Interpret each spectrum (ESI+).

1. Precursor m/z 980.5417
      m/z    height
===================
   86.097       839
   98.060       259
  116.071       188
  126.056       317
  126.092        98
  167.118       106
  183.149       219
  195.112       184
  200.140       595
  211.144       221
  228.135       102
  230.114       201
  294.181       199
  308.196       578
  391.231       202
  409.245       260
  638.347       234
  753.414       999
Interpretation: Fragments with one fitting formula: 116.071 C5H10NO2+, 86.097 C5H12N+. Retention 2.5 min.

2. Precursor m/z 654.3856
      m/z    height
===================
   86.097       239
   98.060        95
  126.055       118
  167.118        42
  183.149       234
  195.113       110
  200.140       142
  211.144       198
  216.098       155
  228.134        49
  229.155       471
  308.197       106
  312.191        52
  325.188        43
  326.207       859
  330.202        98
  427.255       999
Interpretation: C30H52N7O9+; most likely C30H51N7O9 as [M+H]+. No structure assigned. This scan alone may not settle the call. Estimated probability 0.75. Retention 2.5 min.
Candidates for C30H51N7O9 [M+H]+, with the chance of each: CCC(C)C(NC(=O)C(N)CC(N)=O)C(=O)N1CCCC1C(=O)N1CCCC1C(=O)NC(CC(C)C)C(=O)NC(C(=O)O)C(C)O, p=12%; CC(C)CC(NC(=O)C1CCCN1C(=O)C1CCCN1C(=O)C(CC(C)C)NC(=O)C(N)CC(N)=O)C(=O)NC(C(=O)O)C(C)O, p=5%; other, p=83%
Peak assignments: m/z 86.097 C5H12N+; m/z 98.060 C5H8NO+; m/z 126.055 C6H8NO2+; m/z 167.118 C9H15N2O+; m/z 183.149 C10H19N2O+; m/z 195.113 C10H15N2O2+; m/z 200.140 C9H18N3O2+; m/z 211.144 C11H19N2O2+; m/z 228.134 C10H18N3O3+; m/z 229.155 C11H21N2O3+; m/z 308.197 C16H26N3O3+

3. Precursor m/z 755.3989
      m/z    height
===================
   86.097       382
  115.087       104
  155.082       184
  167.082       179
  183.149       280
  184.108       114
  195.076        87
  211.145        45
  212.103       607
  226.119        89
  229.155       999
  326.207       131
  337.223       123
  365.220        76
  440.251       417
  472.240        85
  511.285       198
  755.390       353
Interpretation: C33H55N8O12+; most likely C33H54N8O12 as [M+H]+. No structure assigned. This scan alone may not settle the call. Estimated probability 0.74. Retention 2.5 min.
Peak assignments: m/z 86.097 C5H12N+; m/z 115.087 C5H11N2O+; m/z 155.082 C7H11N2O2+; m/z 167.082 C8H11N2O2+; m/z 183.149 C10H19N2O+; m/z 184.108 C8H14N3O2+; m/z 195.076 C9H11N2O3+; m/z 211.145 C11H19N2O2+; m/z 212.103 C9H14N3O3+; m/z 226.119 C10H16N3O3+; m/z 229.155 C11H21N2O3+; m/z 755.390 C33H55N8O12+ (precursor)

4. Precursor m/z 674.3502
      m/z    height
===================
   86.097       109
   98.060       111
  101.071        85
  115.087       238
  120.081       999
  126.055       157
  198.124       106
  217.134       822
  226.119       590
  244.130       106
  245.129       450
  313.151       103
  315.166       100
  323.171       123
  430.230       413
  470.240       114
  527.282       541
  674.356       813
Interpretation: Likely CC(C)C(NC(=O)C(CO)NC(=O)C(CCC(N)=O)NC(=O)C1CCCN1C(=O)C1CCCN1C(=O)C(N)Cc1ccccc1)C(=O)O or a close isomer (C32H47N7O9, [M+H]+). Estimated probability 0.75. Retention 2.5 min.
Candidates for C32H47N7O9 [M+H]+, with the chance of each: CC(C)C(NC(=O)C(CO)NC(=O)C(CCC(N)=O)NC(=O)C1CCCN1C(=O)C1CCCN1C(=O)C(N)Cc1ccccc1)C(=O)O, p=75%; other, p=25%
Peak assignments: m/z 86.097 C5H12N+; m/z 98.060 C5H8NO+; m/z 101.071 C4H9N2O+; m/z 115.087 C5H11N2O+; m/z 120.081 C8H10N+; m/z 126.055 C6H8NO2+; m/z 198.124 C9H16N3O2+; m/z 217.134 C13H17N2O+; m/z 226.119 C10H16N3O3+; m/z 245.129 C14H17N2O2+; m/z 674.356 C32H48N7O9+ (precursor)

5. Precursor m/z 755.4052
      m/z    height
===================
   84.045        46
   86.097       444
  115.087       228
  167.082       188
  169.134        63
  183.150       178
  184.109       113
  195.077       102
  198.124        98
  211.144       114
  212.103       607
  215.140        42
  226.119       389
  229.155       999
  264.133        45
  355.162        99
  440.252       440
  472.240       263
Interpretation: Fragments with one fitting formula: 115.087 C5H11N2O+, 86.097 C5H12N+. Retention 2.5 min.

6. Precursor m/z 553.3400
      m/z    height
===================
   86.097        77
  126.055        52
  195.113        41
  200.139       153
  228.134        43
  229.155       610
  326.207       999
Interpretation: Tentatively CCC(C)C(NC(=O)C(N)CC(N)=O)C(=O)N1CCCC1C(=O)N1CCCC1C(=O)NC(CC(C)C)C(=O)O or a related isomer (C26H44N6O7, [M+H]+). This scan alone may not settle the call. Estimated probability 0.50. Retention 2.5 min.
Candidates for C26H44N6O7 [M+H]+, with the chance of each: CCC(C)C(NC(=O)C(N)CC(N)=O)C(=O)N1CCCC1C(=O)N1CCCC1C(=O)NC(CC(C)C)C(=O)O, p=25%; CCC(C)C(NC(=O)C1CCCN1C(=O)C1CCCN1C(=O)C(NC(=O)C(N)CC(N)=O)C(C)CC)C(=O)O (in silico), p=7%; other, p=68%
Peak assignments: m/z 86.097 C5H12N+; m/z 126.055 C6H8NO2+; m/z 195.113 C10H15N2O2+; m/z 200.139 C9H18N3O2+; m/z 228.134 C10H18N3O3+; m/z 229.155 C11H21N2O3+; m/z 326.207 C16H28N3O4+

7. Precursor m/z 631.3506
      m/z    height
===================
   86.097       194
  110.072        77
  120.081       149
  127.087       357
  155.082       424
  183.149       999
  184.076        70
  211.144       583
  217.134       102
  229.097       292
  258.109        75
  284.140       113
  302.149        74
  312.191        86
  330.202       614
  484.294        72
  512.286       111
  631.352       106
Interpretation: C31H47N6O8+; most likely C31H46N6O8 as [M+H]+. No structure assigned. This scan alone may not settle the call. Estimated probability 0.90. Retention 2.6 min.
Peak assignments: m/z 86.097 C5H12N+; m/z 110.072 C5H8N3+; m/z 120.081 C8H10N+; m/z 127.087 C6H11N2O+; m/z 155.082 C7H11N2O2+; m/z 183.149 C10H19N2O+; m/z 184.076 C12H10NO+; m/z 211.144 C11H19N2O2+; m/z 217.134 C13H17N2O+; m/z 229.097 C13H13N2O2+; m/z 258.109 C10H16N3O5+; m/z 284.140 C16H18N3O2+; m/z 302.149 C16H20N3O3+; m/z 330.202 C15H28N3O5+; m/z 512.286 C27H38N5O5+; m/z 631.352 C31H47N6O8+ (precursor)

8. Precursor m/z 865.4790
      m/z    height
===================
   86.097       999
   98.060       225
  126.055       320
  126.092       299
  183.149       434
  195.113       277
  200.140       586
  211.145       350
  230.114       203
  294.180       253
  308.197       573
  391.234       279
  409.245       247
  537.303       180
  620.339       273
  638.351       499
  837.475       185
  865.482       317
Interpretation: Fragments with one fitting formula: 86.097 C5H12N+. Retention 2.6 min.

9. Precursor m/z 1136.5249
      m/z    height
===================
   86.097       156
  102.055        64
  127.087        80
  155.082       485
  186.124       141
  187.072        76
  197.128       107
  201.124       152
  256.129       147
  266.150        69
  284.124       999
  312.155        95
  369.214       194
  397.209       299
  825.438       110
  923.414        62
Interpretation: Fragments with one fitting formula: 102.055 C4H8NO2+, 86.097 C5H12N+. Retention 2.6 min.

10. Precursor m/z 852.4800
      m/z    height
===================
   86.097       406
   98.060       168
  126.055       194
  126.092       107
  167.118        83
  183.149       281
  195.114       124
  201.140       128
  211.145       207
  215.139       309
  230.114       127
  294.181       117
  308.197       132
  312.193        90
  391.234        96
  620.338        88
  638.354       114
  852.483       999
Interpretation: Tentative composition C35H75NNaO20+. Another ion of the same compound would help confirm this. Estimated probability 0.50. Retention 2.7 min.
Peak assignments: m/z 86.097 C5H12N+; m/z 98.060 C5H8NO+; m/z 126.055 C6H8NO2+; m/z 126.092 C7H12NO+; m/z 852.483 C35H75NNaO20+ (precursor)

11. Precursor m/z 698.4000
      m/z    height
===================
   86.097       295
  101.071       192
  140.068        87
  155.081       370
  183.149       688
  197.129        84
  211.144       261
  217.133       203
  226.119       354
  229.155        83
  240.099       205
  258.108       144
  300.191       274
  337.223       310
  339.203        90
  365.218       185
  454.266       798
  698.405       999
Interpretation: Fragments with one fitting formula: 101.071 C4H9N2O+, 86.097 C5H12N+. Retention 2.7 min.

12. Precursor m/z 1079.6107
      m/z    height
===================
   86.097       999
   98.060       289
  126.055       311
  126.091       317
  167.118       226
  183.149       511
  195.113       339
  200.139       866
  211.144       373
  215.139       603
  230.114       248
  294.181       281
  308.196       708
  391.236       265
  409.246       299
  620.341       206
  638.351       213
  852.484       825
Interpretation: Tentatively CCC(C)C(NC(=O)C(N)CC(N)=O)C(=O)N1CCCC1C(=O)N1CCCC1C(=O)NC(CC(C)C)C(=O)NC(C(=O)NC(CCC(N)=O)C(=O)NC(C(=O)N1CCCC1C(=O)NC(C(=O)O)C(C)C)C(C)O)C(C)O or a related isomer (C49H82N12O15, [M+H]+). Estimated probability 0.51. Retention 2.7 min.
Candidates for C49H82N12O15 [M+H]+, with the chance of each: CCC(C)C(NC(=O)C(N)CC(N)=O)C(=O)N1CCCC1C(=O)N1CCCC1C(=O)NC(CC(C)C)C(=O)NC(C(=O)NC(CCC(N)=O)C(=O)NC(C(=O)N1CCCC1C(=O)NC(C(=O)O)C(C)C)C(C)O)C(C)O, p=29%; other, p=71%
Peak assignments: m/z 86.097 C5H12N+; m/z 98.060 C5H8NO+; m/z 126.055 C6H8NO2+; m/z 126.091 C7H12NO+; m/z 167.118 C9H15N2O+; m/z 183.149 C10H19N2O+; m/z 195.113 C10H15N2O2+; m/z 200.139 C9H18N3O2+; m/z 211.144 C11H19N2O2+; m/z 215.139 C10H19N2O3+

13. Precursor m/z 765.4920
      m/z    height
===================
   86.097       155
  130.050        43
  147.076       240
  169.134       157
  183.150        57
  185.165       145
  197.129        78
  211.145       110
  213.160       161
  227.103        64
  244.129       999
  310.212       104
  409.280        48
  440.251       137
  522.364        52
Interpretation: C37H65N8O9+; most likely C37H64N8O9 as [M+H]+. No structure assigned. Estimated probability 0.76. Retention 2.7 min.
Peak assignments: m/z 86.097 C5H12N+; m/z 130.050 C5H8NO3+; m/z 147.076 C5H11N2O3+; m/z 169.134 C9H17N2O+; m/z 183.150 C10H19N2O+; m/z 185.165 C10H21N2O+; m/z 197.129 C10H17N2O2+; m/z 211.145 C11H19N2O2+; m/z 213.160 C11H21N2O2+; m/z 310.212 C16H28N3O3+

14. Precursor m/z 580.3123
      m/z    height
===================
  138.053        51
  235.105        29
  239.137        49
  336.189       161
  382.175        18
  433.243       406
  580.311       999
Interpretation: Likely CC(C)C(N)C(=O)NC(C(=O)N1CCCC1C(=O)N1CCCC1C(=O)NC(Cc1ccccc1)C(=O)O)C(C)C or a close isomer (C29H43N5O6, [M+Na]+). Estimated probability 0.78. Retention 2.7 min.
Candidates for C29H43N5O6 [M+Na]+, with the chance of each: CC(C)C(N)C(=O)NC(C(=O)N1CCCC1C(=O)N1CCCC1C(=O)NC(Cc1ccccc1)C(=O)O)C(C)C, p=78%; other, p=22%
Peak assignments: m/z 138.053 C5H9NNaO2+; m/z 580.311 C29H43N5NaO6+ (precursor)

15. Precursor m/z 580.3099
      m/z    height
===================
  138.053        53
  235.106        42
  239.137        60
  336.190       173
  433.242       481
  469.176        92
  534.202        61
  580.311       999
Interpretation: Likely CC(C)C(N)C(=O)NC(C(=O)N1CCCC1C(=O)N1CCCC1C(=O)NC(Cc1ccccc1)C(=O)O)C(C)C or a close isomer (C29H43N5O6, [M+Na]+). Likely class: Polypeptides. Estimated probability 0.76. Retention 2.7 min.
Candidates for C29H43N5O6 [M+Na]+, with the chance of each: CC(C)C(N)C(=O)NC(C(=O)N1CCCC1C(=O)N1CCCC1C(=O)NC(Cc1ccccc1)C(=O)O)C(C)C, p=76%; other, p=24%

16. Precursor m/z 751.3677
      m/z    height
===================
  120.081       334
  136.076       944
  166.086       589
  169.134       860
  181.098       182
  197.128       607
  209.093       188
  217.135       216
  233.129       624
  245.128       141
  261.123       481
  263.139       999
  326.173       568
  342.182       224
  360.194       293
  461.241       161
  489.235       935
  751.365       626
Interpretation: Likely CC(C)C(NC(=O)C1CCCN1C(=O)C(N)Cc1ccc(O)cc1)C(=O)NC(CCC(=O)O)C(=O)N1CCCC1C(=O)NC(Cc1ccccc1)C(=O)O or a close isomer (C38H50N6O10, [M+H]+). Likely class: Carboxylic acids and derivatives. Estimated probability 0.79. Retention 2.8 min.
Candidates for C38H50N6O10 [M+H]+, with the chance of each: CC(C)C(NC(=O)C1CCCN1C(=O)C(N)Cc1ccc(O)cc1)C(=O)NC(CCC(=O)O)C(=O)N1CCCC1C(=O)NC(Cc1ccccc1)C(=O)O, p=79%; other, p=21%
Peak assignments: m/z 120.081 C8H10N+; m/z 136.076 C8H10NO+; m/z 166.086 C9H12NO2+; m/z 169.134 C9H17N2O+; m/z 181.098 C9H13N2O2+; m/z 197.128 C10H17N2O2+; m/z 209.093 C10H13N2O3+; m/z 217.135 C13H17N2O+; m/z 233.129 C13H17N2O2+; m/z 245.128 C14H17N2O2+; m/z 261.123 C14H17N2O3+; m/z 263.139 C14H19N2O3+; m/z 342.182 C19H24N3O3+; m/z 751.365 C38H51N6O10+ (precursor)

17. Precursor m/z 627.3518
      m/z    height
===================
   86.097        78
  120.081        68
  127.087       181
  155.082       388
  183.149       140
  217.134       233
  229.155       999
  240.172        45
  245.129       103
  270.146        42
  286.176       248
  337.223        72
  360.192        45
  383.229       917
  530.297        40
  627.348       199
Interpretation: Likely Isoleucine, L-prolyl-phenylalanyl-prolylglycyl-prolyl-, CCC(C)C(NC(=O)C1CCCN1C(=O)CNC(=O)C1CCCN1C(=O)C(Cc1ccccc1)NC(=O)C1CCCN1)C(=O)O or a close isomer (C32H46N6O7, [M+H]+). Estimated probability 0.72. Retention 2.8 min.
Candidates for C32H46N6O7 [M+H]+, with the chance of each: Isoleucine, L-prolyl-phenylalanyl-prolylglycyl-prolyl-, CCC(C)C(NC(=O)C1CCCN1C(=O)CNC(=O)C1CCCN1C(=O)C(Cc1ccccc1)NC(=O)C1CCCN1)C(=O)O, p=72%; CC(C)CC(NC(=O)C1CCCN1C(=O)CNC(=O)C1CCCN1C(=O)C(Cc1ccccc1)NC(=O)C1CCCN1)C(=O)O (in silico), p=3%; other, p=25%
Peak assignments: m/z 86.097 C5H12N+; m/z 120.081 C8H10N+; m/z 127.087 C6H11N2O+; m/z 155.082 C7H11N2O2+; m/z 183.149 C10H19N2O+; m/z 217.134 C13H17N2O+; m/z 229.155 C11H21N2O3+; m/z 240.172 C12H22N3O2+; m/z 245.129 C14H17N2O2+; m/z 270.146 C12H20N3O4+; m/z 286.176 C13H24N3O4+; m/z 360.192 C19H26N3O4+; m/z 383.229 C18H31N4O5+; m/z 530.297 C27H40N5O6+ (loss of C5H7NO); m/z 627.348 C32H47N6O7+ (precursor)

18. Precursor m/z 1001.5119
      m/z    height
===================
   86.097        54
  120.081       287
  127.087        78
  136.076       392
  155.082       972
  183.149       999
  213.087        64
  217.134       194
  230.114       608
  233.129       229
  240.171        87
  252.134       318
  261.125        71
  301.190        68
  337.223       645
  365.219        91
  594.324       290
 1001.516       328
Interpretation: Tentatively CCC(C)C(NC(=O)C1CCCN1C(=O)CNC(=O)C1CCCN1C(=O)C(Cc1ccccc1)NC(=O)C1CCCN1C(=O)C(N)Cc1ccc(O)cc1)C(=O)N1CCCC1C(=O)NC(CC(N)=O)C(=O)O or a related isomer (C50H68N10O12, [M+H]+). Estimated probability 0.52. Retention 2.8 min.
Candidates for C50H68N10O12 [M+H]+, with the chance of each: CCC(C)C(NC(=O)C1CCCN1C(=O)CNC(=O)C1CCCN1C(=O)C(Cc1ccccc1)NC(=O)C1CCCN1C(=O)C(N)Cc1ccc(O)cc1)C(=O)N1CCCC1C(=O)NC(CC(N)=O)C(=O)O, p=39%; other, p=61%
Peak assignments: m/z 86.097 C5H12N+; m/z 120.081 C8H10N+; m/z 127.087 C6H11N2O+; m/z 136.076 C8H10NO+; m/z 155.082 C7H11N2O2+; m/z 183.149 C10H19N2O+; m/z 217.134 C13H17N2O+; m/z 233.129 C13H17N2O2+; m/z 240.171 C12H22N3O2+; m/z 1001.516 C50H69N10O12+ (precursor)

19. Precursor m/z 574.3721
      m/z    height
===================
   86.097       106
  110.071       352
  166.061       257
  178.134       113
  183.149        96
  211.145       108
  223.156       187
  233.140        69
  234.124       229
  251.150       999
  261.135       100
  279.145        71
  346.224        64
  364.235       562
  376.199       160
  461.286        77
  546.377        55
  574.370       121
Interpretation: C29H48N7O5+; most likely C29H47N7O5 as [M+H]+. No structure assigned. Estimated probability 0.90. Retention 2.8 min.
Peak assignments: m/z 86.097 C5H12N+; m/z 110.071 C5H8N3+; m/z 166.061 C7H8N3O2+; m/z 178.134 C10H16N3+; m/z 183.149 C10H19N2O+; m/z 211.145 C11H19N2O2+; m/z 234.124 C12H16N3O2+; m/z 251.150 C12H19N4O2+; m/z 261.135 C13H17N4O2+; m/z 279.145 C13H19N4O3+; m/z 346.224 C18H28N5O2+; m/z 364.235 C18H30N5O3+; m/z 376.199 C18H26N5O4+; m/z 461.286 C23H37N6O4+; m/z 546.377 C28H48N7O4+ (loss of CO); m/z 574.370 C29H48N7O5+ (precursor)

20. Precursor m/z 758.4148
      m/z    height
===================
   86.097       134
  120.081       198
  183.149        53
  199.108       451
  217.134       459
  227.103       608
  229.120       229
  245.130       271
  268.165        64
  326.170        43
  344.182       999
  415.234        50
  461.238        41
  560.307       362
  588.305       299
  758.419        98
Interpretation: C37H56N7O10+; most likely C37H55N7O10 as [M+H]+. No structure assigned. Estimated probability 0.80. Retention 2.8 min.
Candidates for C37H55N7O10 [M+H]+, with the chance of each: CC(NC(=O)C(N)C(C)C)C(=O)N1CCCC1C(=O)NC(Cc1ccccc1)C(=O)N1CCCC1C(=O)NC(CCC(=O)O)C(=O)NC(C(=O)O)C(C)C (in silico), p=15%; other, p=85%
Peak assignments: m/z 86.097 C5H12N+; m/z 120.081 C8H10N+; m/z 183.149 C10H19N2O+; m/z 199.108 C9H15N2O3+; m/z 217.134 C13H17N2O+; m/z 245.130 C14H17N2O2+; m/z 268.165 C13H22N3O3+

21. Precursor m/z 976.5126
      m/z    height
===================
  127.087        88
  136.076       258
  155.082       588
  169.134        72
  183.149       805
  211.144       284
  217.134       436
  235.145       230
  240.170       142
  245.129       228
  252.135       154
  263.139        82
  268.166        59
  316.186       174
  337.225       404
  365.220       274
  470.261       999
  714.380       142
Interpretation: Tentative composition C49H70N9O12+. Estimated probability 0.59. Retention 2.9 min.
Peak assignments: m/z 127.087 C6H11N2O+; m/z 136.076 C8H10NO+; m/z 155.082 C7H11N2O2+; m/z 169.134 C9H17N2O+; m/z 183.149 C10H19N2O+; m/z 211.144 C11H19N2O2+; m/z 217.134 C13H17N2O+; m/z 235.145 C13H19N2O2+; m/z 245.129 C14H17N2O2+; m/z 252.135 C12H18N3O3+; m/z 268.166 C13H22N3O3+

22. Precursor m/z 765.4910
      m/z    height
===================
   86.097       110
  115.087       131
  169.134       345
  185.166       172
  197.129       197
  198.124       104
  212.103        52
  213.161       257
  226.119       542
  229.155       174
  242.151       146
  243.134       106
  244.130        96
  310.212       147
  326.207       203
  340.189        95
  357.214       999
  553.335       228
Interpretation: C37H65N8O9+; most likely C37H64N8O9 as [M+H]+. No structure assigned. Estimated probability 0.80. Retention 2.9 min.
Peak assignments: m/z 86.097 C5H12N+; m/z 115.087 C5H11N2O+; m/z 169.134 C9H17N2O+; m/z 185.166 C10H21N2O+; m/z 197.129 C10H17N2O2+; m/z 198.124 C9H16N3O2+; m/z 212.103 C9H14N3O3+; m/z 213.161 C11H21N2O2+; m/z 226.119 C10H16N3O3+; m/z 229.155 C11H21N2O3+; m/z 242.151 C11H20N3O3+; m/z 310.212 C16H28N3O3+

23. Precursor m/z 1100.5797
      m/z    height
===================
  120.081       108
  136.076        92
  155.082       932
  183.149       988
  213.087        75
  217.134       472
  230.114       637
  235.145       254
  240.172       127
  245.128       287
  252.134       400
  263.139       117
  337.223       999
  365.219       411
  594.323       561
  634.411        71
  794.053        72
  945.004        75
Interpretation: Tentatively CCC(C)C(NC(=O)C1CCCN1C(=O)CNC(=O)C1CCCN1C(=O)C(Cc1ccccc1)NC(=O)C1CCCN1C(=O)C(Cc1ccc(O)cc1)NC(=O)C(N)C(C)C)C(=O)N1CCCC1C(=O)NC(CC(N)=O)C(=O)O or a related isomer (C55H77N11O13, [M+H]+). Estimated probability 0.51. Retention 2.9 min.
Candidates for C55H77N11O13 [M+H]+, with the chance of each: CCC(C)C(NC(=O)C1CCCN1C(=O)CNC(=O)C1CCCN1C(=O)C(Cc1ccccc1)NC(=O)C1CCCN1C(=O)C(Cc1ccc(O)cc1)NC(=O)C(N)C(C)C)C(=O)N1CCCC1C(=O)NC(CC(N)=O)C(=O)O, p=20%; other, p=80%
Peak assignments: m/z 120.081 C8H10N+; m/z 136.076 C8H10NO+; m/z 155.082 C7H11N2O2+; m/z 183.149 C10H19N2O+; m/z 217.134 C13H17N2O+; m/z 235.145 C13H19N2O2+; m/z 240.172 C12H22N3O2+

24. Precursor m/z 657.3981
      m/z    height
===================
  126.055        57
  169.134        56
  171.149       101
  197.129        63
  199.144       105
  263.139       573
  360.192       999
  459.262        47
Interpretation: Likely CC(C)C(N)C(=O)NC(C(=O)NC(C(=O)N1CCCC1C(=O)N1CCCC1C(=O)NC(Cc1ccccc1)C(=O)O)C(C)C)C(C)C or a close isomer (C34H52N6O7, [M+H]+). Estimated probability 0.72. Retention 2.9 min.
Candidates for C34H52N6O7 [M+H]+, with the chance of each: CC(C)C(N)C(=O)NC(C(=O)NC(C(=O)N1CCCC1C(=O)N1CCCC1C(=O)NC(Cc1ccccc1)C(=O)O)C(C)C)C(C)C, p=72%; other, p=28%
Peak assignments: m/z 126.055 C6H8NO2+; m/z 169.134 C9H17N2O+; m/z 171.149 C9H19N2O+; m/z 197.129 C10H17N2O2+; m/z 199.144 C10H19N2O2+; m/z 263.139 C14H19N2O3+; m/z 360.192 C19H26N3O4+; m/z 459.262 C24H35N4O5+

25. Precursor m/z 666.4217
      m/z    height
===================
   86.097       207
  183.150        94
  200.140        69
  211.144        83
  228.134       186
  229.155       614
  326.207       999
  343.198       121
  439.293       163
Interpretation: C32H56N7O8+; most likely C32H55N7O8 as [M+H]+. No structure assigned. Estimated probability 0.73. Retention 3.0 min.
Peak assignments: m/z 86.097 C5H12N+; m/z 183.150 C10H19N2O+; m/z 200.140 C9H18N3O2+; m/z 211.144 C11H19N2O2+; m/z 228.134 C10H18N3O3+; m/z 229.155 C11H21N2O3+; m/z 343.198 C15H27N4O5+

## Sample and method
Species: Bacillus subtilis
Instrument: Q Exactive
Medium: LB
Data set: Bacilus subtilis fungus interaction II
